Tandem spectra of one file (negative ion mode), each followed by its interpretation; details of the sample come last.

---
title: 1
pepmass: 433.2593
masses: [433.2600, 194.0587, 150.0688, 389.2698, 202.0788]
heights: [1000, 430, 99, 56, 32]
ion: ["precursor", "C10H10O4-•", "C9H10O2-•", "C24H37O4-", null]
Interpretation: Ion formula probably C25H37O6-. Likely class: Prenol lipids. Estimated probability 0.68.

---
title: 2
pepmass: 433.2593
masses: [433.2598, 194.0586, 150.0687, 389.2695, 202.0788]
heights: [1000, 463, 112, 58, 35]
ion: ["precursor", "C10H10O4-•", "C9H10O2-•", "C24H37O4-", null]
Interpretation: Ion formula probably C25H37O6-. Likely class: Prenol lipids. Estimated probability 0.68.

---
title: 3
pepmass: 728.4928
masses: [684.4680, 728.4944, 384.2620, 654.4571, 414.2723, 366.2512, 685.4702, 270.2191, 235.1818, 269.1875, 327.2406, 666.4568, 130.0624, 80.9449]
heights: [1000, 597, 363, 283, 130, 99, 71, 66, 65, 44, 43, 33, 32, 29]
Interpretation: Ion formula C35H66N7O9-; adduct and structure open.

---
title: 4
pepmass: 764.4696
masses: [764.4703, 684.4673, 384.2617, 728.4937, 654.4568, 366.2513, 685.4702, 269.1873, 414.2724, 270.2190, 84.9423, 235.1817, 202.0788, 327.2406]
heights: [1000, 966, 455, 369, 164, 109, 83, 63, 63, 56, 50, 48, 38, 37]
ion: ["precursor", null, "C18H34N5O4-", "C35H66N7O9-", null, "C18H32N5O3-", null, "C14H25N2O3-", "C19H36N5O5-", "C14H28N3O2-", null, "C14H23N2O-", null, null]
Interpretation: Likely formula C35H67N7O9 ([M+Cl]-, ion C35H67ClN7O9-). Estimated probability 0.75.

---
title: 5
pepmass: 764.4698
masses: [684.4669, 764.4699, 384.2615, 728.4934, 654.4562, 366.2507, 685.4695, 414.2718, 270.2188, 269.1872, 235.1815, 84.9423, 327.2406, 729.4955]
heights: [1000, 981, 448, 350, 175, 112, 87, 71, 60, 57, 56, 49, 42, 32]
ion: [null, "precursor", "C18H34N5O4-", "C35H66N7O9-", null, null, null, null, "C14H28N3O2-", "C14H25N2O3-", "C14H23N2O-", null, "C16H31N4O3-", null]
Interpretation: Likely formula C35H67N7O9 ([M+Cl]-, ion C35H67ClN7O9-). Estimated probability 0.75.

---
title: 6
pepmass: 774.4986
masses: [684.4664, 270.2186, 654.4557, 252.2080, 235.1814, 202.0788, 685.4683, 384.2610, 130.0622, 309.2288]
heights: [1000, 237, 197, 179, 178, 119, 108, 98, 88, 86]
ion: ["C33H62N7O8-", "C14H28N3O2-", null, "C14H26N3O-", "C14H23N2O-", null, null, null, "C4H8N3O2-", null]
Interpretation: Ion formula C36H68N7O11-; adduct and structure open. A better scan would help confirm this. Estimated probability 0.96.

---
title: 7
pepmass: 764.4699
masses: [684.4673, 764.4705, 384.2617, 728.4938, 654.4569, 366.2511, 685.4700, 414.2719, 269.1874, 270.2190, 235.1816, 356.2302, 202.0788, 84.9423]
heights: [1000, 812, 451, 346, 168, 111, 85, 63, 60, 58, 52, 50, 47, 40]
ion: [null, "precursor", "C18H34N5O4-", "C35H66N7O9-", null, "C18H32N5O3-", null, null, "C14H25N2O3-", "C14H28N3O2-", "C14H23N2O-", "C16H30N5O4-", null, null]
Interpretation: Likely formula C35H67N7O9 ([M+Cl]-, ion C35H67ClN7O9-). Estimated probability 0.75.

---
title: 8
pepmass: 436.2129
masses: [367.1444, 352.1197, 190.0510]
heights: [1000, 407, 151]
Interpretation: Likely formula C26H31NO5 ([M-H]-, ion C26H30NO5-).

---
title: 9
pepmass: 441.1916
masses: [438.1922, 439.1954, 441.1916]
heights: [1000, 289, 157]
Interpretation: Ion formula C25H29O7-; adduct and structure open. A better scan would help confirm this. Much of the strong signal is not assigned to this ion.

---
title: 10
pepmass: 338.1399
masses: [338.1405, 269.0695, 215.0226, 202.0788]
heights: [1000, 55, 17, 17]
ion: ["precursor", "C15H11NO4-•", null, null]
Interpretation: Likely formula C20H21NO4 ([M-H]-, ion C20H20NO4-). Estimated probability 0.84.

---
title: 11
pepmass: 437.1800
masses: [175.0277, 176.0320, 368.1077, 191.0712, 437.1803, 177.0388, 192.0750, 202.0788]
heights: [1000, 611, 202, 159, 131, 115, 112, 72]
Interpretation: Likely formula C25H27NO6 ([M-H]-, ion C25H26NO6-). The selected precursor is its M+1 isotope peak. Estimated probability 0.90.

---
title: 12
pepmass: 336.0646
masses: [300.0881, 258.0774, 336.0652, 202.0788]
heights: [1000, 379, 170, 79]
ion: ["C16H14NO5-", "C14H12NO4-", "precursor", null]
Interpretation: Likely formula C16H15NO5 ([M+Cl]-, ion C16H15ClNO5-). Estimated probability 0.85.

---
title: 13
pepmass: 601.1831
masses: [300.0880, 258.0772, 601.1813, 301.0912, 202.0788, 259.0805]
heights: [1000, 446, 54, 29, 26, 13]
ion: ["C16H14NO5-", "C14H12NO4-", "precursor", null, null, null]
Interpretation: Ion formula C32H29N2O10-; adduct and structure open. A better scan would help confirm this. Estimated probability 0.96.

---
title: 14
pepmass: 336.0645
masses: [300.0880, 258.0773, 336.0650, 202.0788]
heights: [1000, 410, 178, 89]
ion: ["C16H14NO5-", "C14H12NO4-", "precursor", null]
Interpretation: Likely formula C16H15NO5 ([M+Cl]-, ion C16H15ClNO5-). Estimated probability 0.85.

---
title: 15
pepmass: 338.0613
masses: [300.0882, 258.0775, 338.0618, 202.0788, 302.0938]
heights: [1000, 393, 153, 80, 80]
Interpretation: Likely formula C16H15NO5 ([M+Cl]-, ion C16H15ClNO5-). The selected precursor is its M+2 isotope peak. Estimated probability 0.86.

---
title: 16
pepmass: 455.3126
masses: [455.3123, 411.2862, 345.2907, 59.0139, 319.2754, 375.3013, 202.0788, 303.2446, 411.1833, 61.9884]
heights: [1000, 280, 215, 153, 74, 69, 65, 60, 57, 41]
ion: ["precursor", "C22H39N2O5-", "C22H37N2O-", "C2H3O2-", "C20H35N2O-", "C23H39N2O2-", null, "C19H31N2O-", null, null]
Interpretation: Ion formula probably C24H43N2O6-. A better scan would help confirm this. Estimated probability 0.78.

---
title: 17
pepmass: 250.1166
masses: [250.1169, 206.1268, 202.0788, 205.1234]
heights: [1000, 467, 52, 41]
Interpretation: Ion formula C14H17O4-; adduct and structure open. The selected precursor is its M+1 isotope peak.

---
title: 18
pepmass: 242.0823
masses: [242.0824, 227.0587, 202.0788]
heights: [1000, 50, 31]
ion: ["precursor", "C13H9NO3-•", null]
Interpretation: Likely formula C14H13NO3 ([M-H]-, ion C14H12NO3-). Estimated probability 0.86.

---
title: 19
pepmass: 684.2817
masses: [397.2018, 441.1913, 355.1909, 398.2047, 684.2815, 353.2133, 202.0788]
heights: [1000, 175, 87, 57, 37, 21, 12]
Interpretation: Candidate ion formulas, none certain: C39H42NO10-, score 0.86. The first would be C39H43NO10 as [M-H]-. Assuming C39H42NO10-: fragments: 441.1913 C25H29O7-, 397.2018 C24H29O5-, 355.1909 C22H27O4-.

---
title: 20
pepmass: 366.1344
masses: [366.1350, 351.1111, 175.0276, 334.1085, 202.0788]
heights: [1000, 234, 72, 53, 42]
ion: ["precursor", "C20H17NO5-•", "C9H5NO3-•", "C20H16NO4-", null]
Interpretation: Likely formula C21H21NO5 ([M-H]-, ion C21H20NO5-). Estimated probability 0.85.

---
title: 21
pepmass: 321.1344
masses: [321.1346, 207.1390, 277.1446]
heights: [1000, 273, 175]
ion: ["precursor", "C13H19O2-", "C16H21O4-"]
Interpretation: Likely formula C17H22O6 ([M-H]-, ion C17H21O6-). Estimated probability 0.82.

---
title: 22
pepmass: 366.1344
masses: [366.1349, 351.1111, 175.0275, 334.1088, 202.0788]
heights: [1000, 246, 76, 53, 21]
ion: ["precursor", "C20H17NO5-•", "C9H5NO3-•", "C20H16NO4-", null]
Interpretation: Likely formula C21H21NO5 ([M-H]-, ion C21H20NO5-). Estimated probability 0.85.

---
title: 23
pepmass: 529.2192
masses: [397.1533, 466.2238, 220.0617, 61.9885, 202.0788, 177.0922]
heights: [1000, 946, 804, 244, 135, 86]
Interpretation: Candidate ion formulas, none certain: C27H33N2O9-, score 0.84. Assuming C27H33N2O9-: fragments: 220.0617 C11H10NO4-, 177.0922 C11H13O2-.

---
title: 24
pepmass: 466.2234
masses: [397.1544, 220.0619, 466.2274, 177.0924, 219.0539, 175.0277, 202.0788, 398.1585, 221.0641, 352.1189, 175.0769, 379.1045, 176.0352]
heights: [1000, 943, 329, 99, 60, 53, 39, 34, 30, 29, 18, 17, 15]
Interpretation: Likely formula C27H33NO6 ([M-H]-, ion C27H32NO6-).

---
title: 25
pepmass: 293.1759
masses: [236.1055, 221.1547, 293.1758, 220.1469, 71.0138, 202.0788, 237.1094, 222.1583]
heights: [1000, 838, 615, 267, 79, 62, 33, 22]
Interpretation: Candidate ion formulas, none certain: C17H25O4-, score 0.88. Assuming C17H25O4-: fragments: 221.1547 C14H21O2-, 71.0138 C3H3O2-.

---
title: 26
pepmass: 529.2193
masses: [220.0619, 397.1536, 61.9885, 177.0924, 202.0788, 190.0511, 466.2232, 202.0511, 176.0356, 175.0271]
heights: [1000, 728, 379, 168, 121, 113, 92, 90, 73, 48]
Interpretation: Candidate ion formulas, none certain: C27H33N2O9-, score 0.86. Assuming C27H33N2O9-: fragment formulas: 220.0619 C11H10NO4-, 202.0511 C11H8NO3-, 190.0511 C10H8NO3-, 177.0924 C11H13O2-, 176.0356 C9H6NO3-.

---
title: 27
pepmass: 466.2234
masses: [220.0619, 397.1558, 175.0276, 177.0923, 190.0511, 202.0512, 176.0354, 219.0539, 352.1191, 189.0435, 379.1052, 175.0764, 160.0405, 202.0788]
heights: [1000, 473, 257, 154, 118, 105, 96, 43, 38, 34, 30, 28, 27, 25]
ion: ["C11H10NO4-", null, "C9H5NO3-•", "C11H13O2-", "C10H8NO3-", "C11H8NO3-", "C9H6NO3-", null, null, null, null, null, null, null]
Interpretation: Likely formula C27H33NO6 ([M-H]-, ion C27H32NO6-). Estimated probability 0.88.

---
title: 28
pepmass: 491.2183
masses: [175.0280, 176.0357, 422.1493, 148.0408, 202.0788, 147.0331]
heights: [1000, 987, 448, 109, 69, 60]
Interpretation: Candidate ion formulas, none certain: C28H31N2O6-, score 0.32.

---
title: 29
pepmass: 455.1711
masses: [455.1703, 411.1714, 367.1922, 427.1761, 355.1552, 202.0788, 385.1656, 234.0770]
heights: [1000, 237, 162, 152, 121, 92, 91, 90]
ion: ["precursor", null, "C23H27O4-", "C24H27O7-", "C21H23O5-", null, "C22H25O6-", null]
Interpretation: Ion formula C25H27O8-; adduct and structure open. Estimated probability 1.00.
